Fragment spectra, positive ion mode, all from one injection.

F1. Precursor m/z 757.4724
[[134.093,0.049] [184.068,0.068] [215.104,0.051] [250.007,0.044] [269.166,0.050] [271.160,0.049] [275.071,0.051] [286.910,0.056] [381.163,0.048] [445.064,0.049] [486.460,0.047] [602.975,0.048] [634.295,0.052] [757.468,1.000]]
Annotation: Ion formula probably C38H70NaO13+. This ion alone may not settle the call. RT = 8.3 min

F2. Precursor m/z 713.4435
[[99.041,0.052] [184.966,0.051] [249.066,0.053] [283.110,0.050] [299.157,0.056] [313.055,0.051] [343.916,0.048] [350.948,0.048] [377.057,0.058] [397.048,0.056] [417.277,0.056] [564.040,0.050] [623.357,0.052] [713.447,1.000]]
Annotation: Ion formula probably C36H66NaO12+. This ion alone may not settle the call. RT = 8.3 min

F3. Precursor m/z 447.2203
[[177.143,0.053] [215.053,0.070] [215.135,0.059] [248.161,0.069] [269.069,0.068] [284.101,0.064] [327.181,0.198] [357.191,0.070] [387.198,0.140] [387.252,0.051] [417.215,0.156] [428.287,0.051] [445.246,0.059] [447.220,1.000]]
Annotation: Losses from the precursor: C2H4O2 to 387.198. Formula: undetermined. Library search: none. RT = 8.3 min

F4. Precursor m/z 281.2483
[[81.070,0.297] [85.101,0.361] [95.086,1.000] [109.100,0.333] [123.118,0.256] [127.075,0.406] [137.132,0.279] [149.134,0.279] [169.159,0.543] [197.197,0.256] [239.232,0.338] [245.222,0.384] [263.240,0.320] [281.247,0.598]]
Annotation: Composition C18H33O2+; not identified further. RT = 8.4 min

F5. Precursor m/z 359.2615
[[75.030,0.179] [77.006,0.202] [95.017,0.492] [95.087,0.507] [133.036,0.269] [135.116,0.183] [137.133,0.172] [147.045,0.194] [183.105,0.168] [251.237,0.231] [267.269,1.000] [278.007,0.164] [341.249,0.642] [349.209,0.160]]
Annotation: Low-mass fragments fit 137.133 C10H17+, 135.116 C10H15+. Formula: undetermined. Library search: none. RT = 8.5 min

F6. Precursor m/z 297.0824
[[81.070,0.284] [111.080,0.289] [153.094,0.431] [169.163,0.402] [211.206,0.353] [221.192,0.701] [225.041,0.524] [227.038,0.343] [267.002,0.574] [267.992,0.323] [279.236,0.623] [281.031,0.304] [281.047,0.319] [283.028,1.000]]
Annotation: Low-mass fragments fit 81.070 C6H9+. Formula: undetermined. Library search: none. RT = 8.7 min

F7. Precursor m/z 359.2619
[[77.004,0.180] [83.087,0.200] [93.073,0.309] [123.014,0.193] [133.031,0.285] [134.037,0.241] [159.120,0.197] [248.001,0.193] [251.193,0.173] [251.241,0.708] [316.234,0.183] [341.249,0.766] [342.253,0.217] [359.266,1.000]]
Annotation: Formula: undetermined. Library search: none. RT = 9.0 min

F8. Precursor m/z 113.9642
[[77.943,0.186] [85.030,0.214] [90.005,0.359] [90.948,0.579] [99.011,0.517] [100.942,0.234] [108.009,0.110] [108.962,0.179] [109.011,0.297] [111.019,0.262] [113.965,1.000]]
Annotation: Probably not a sample metabolite as such: iron adduct ion, FeC2H4NO+. RT = 9.3 min

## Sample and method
Instrument: maXis 4G
Study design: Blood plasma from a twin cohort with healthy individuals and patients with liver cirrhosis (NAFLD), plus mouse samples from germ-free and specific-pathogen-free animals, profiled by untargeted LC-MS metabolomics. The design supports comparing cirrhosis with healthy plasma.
This injection: run type: blank
Dataset: Nobel twin study blood plasma
MassIVE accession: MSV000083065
